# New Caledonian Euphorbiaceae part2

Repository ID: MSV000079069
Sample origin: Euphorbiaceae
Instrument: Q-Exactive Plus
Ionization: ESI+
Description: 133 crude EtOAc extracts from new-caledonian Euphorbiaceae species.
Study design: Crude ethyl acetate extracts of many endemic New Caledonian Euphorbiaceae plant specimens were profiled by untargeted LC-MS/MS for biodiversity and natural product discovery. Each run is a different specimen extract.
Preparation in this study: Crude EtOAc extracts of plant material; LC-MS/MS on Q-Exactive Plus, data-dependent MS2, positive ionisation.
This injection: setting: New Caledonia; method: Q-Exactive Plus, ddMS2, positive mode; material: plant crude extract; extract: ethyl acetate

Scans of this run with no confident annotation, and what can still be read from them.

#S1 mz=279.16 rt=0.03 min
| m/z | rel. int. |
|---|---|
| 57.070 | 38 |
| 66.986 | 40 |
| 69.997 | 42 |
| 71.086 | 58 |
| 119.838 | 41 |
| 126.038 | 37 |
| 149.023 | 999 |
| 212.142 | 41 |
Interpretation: Small ions: 71.086 C5H11+.

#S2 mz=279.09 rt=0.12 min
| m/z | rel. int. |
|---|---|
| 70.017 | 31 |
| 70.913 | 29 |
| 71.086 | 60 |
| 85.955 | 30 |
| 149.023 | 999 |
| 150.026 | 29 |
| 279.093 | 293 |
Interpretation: Small ions: 71.086 C5H11+.

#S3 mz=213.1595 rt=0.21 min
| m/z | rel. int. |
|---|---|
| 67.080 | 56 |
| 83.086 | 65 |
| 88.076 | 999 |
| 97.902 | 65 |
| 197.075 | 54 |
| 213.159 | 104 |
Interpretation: Small ions: 88.076 C4H10NO+, 83.086 C6H11+.

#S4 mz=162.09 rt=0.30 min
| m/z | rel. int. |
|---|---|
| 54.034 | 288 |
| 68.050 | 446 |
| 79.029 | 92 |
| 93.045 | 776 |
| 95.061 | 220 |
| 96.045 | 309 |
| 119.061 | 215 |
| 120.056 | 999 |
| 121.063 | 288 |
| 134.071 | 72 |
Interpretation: Small ions: 134.071 C7H8N3+, 120.056 C6H6N3+, 119.061 C7H7N2+, 96.045 C5H6NO+, 95.061 C5H7N2+, 93.045 C5H5N2+, 68.050 C4H6N+, 54.034 C3H4N+.

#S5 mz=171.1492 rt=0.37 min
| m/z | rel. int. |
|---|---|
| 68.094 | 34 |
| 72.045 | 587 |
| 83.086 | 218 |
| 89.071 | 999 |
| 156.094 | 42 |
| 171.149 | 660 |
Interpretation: Small ions: 89.071 C3H9N2O+, 83.086 C6H11+, 72.045 C3H6NO+.

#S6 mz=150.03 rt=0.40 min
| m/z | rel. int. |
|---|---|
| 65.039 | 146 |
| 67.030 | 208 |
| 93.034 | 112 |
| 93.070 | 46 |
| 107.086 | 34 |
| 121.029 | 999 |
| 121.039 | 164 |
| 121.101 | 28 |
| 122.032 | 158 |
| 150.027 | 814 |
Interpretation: Small ions: 93.034 C6H5O+, 67.030 C3H3N2+.

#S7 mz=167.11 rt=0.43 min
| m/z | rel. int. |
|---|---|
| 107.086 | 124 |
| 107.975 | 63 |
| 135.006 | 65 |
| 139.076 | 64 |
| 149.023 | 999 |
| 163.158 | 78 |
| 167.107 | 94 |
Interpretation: Not annotated.

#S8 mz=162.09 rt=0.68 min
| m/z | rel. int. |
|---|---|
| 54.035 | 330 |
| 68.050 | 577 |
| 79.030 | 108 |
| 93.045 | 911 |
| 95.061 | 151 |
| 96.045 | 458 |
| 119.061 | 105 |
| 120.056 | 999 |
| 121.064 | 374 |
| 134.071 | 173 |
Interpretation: Small ions: 134.071 C7H8N3+, 120.056 C6H6N3+, 119.061 C7H7N2+, 96.045 C5H6NO+, 95.061 C5H7N2+, 93.045 C5H5N2+, 68.050 C4H6N+.

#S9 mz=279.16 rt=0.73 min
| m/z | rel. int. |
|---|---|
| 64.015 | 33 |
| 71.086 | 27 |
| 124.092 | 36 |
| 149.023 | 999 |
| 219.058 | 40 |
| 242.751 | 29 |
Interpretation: Unassigned.

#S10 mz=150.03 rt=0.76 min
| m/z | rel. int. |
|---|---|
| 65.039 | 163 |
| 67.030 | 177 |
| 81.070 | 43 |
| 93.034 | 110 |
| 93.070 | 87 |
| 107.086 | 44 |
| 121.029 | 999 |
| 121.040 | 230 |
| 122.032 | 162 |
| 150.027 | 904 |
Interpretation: Small ions: 93.034 C6H5O+, 67.030 C3H3N2+.

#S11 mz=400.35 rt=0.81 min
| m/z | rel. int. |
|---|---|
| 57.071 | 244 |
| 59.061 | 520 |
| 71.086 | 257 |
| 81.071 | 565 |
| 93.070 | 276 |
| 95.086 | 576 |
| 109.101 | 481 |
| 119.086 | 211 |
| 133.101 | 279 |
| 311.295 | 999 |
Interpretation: C24H47O4+; most likely C24H46O4 as [M+H]+. No structure assigned. The selected precursor is its M+1 isotope peak.

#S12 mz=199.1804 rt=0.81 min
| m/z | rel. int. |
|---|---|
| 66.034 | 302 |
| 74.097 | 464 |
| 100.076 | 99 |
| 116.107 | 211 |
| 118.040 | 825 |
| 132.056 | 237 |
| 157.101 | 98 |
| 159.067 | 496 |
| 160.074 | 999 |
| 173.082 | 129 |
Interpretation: Small ions: 116.107 C6H14NO+, 100.076 C5H10NO+, 74.097 C4H12N+.

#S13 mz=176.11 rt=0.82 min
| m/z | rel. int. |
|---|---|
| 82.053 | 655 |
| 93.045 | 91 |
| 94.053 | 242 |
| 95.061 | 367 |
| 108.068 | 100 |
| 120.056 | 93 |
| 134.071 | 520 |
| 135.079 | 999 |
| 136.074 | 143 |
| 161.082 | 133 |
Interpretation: No annotation.

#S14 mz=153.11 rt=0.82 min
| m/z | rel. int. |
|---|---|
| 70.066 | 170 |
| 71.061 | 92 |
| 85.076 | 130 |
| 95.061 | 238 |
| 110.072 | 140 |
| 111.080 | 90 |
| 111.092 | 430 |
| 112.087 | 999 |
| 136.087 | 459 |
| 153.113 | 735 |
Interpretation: Small ions: 85.076 C4H9N2+, 71.061 C3H7N2+, 70.066 C4H8N+. Possible markers: 70.066 (proline immonium).

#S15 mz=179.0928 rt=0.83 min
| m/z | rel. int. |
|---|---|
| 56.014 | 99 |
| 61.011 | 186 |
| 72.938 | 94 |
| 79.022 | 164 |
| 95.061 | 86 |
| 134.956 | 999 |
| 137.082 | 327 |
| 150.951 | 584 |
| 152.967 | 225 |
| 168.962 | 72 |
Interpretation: Reads as inorganic or metal-containing ion.
